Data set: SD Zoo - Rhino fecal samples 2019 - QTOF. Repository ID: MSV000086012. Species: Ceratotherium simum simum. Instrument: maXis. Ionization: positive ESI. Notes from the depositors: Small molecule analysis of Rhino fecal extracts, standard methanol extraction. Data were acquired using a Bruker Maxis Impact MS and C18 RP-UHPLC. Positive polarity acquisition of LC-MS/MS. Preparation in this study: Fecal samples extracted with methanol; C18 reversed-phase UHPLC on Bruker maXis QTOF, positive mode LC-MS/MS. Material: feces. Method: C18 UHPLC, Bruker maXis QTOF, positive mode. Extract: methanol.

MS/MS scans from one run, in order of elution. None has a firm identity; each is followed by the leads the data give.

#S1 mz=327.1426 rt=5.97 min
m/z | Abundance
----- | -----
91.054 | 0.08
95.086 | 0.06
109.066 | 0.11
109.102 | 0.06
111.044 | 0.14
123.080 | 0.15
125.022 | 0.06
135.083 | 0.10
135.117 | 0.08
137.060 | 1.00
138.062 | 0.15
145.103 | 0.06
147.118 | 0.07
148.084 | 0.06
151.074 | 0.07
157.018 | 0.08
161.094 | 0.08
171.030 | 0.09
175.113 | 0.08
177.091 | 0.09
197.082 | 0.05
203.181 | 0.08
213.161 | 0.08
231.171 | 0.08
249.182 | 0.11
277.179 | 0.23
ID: By mass alone: 147.118 C11H15+, 109.102 C8H13+, 109.066 C7H9O+, 95.086 C7H11+, 91.054 C7H7+. No confident formula. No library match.

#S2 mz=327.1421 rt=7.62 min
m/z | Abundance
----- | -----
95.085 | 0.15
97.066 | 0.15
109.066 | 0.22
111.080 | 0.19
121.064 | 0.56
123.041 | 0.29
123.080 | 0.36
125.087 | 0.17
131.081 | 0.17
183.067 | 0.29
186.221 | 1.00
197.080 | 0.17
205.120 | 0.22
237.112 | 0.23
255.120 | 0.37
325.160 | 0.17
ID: By mass alone: 131.081 C5H11N2O2+, 109.066 C7H9O+, 97.066 C6H9O+. No confident formula. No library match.

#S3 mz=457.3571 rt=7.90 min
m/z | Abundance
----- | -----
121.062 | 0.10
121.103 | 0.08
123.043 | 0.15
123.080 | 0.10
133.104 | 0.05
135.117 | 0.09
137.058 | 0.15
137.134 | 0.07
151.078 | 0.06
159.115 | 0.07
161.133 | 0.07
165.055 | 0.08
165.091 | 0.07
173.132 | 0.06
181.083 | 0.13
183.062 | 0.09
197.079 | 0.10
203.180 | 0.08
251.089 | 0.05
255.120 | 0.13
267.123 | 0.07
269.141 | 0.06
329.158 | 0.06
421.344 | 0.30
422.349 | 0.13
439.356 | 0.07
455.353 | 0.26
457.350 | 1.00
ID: By mass alone: 161.133 C12H17+, 135.117 C10H15+, 121.103 C9H13+. No confident formula. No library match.

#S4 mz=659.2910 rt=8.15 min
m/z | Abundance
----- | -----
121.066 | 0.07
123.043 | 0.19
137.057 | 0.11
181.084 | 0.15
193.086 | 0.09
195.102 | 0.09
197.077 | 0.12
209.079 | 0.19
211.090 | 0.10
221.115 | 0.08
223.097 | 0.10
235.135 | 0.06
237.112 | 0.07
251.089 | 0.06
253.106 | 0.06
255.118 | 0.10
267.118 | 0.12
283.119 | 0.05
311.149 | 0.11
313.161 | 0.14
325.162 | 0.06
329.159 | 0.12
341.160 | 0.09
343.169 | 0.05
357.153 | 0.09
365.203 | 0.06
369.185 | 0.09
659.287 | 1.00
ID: No confident formula. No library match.

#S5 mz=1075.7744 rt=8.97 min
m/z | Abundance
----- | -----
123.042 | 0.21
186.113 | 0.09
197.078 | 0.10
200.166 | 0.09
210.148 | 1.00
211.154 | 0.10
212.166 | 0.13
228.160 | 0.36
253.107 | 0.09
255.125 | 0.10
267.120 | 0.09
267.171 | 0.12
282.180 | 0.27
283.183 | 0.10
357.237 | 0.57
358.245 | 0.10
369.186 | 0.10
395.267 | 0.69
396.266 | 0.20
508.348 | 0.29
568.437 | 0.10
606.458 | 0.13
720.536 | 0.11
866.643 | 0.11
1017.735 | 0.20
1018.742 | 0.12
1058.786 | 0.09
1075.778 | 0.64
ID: Likely CCC(C)CC(C)CC(C)CC1NC(=O)C(C(C)C)N(C)C(=O)C(C(C)CC)OC(=O)C(C(C)(C)O)N(C)C(=O)C(CC(C)C)NC(=O)C(C(C)C)N(C)C(=O)C(C(C)CC)NC(=O)C2CCCN2C(=O)CN(C)C1=O or a close isomer (C57H102N8O11, [M+H]+). Likely class: Peptidomimetics.
Peak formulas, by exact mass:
1075.778 precursor
1018.742 C56H100N5O11+ loss of CH3N3
1017.735 C54H97N8O10+ loss of C3H6O
396.266 C24H34N3O2+
358.245 C16H32N5O4+
267.171 C14H23N2O3+
228.160 C12H22NO3+
212.166 C12H22NO2+
200.166 C11H22NO2+
186.113 C9H16NO3+
Structure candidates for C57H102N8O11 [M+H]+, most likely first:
CCC(C)CC(C)CC(C)CC1NC(=O)C(C(C)C)N(C)C(=O)C(C(C)CC)OC(=O)C(C(C)(C)O)N(C)C(=O)C(CC(C)C)NC(=O)C(C(C)C)N(C)C(=O)C(C(C)CC)NC(=O)C2CCCN2C(=O)CN(C)C1=O, p=0.72
other, p=0.28
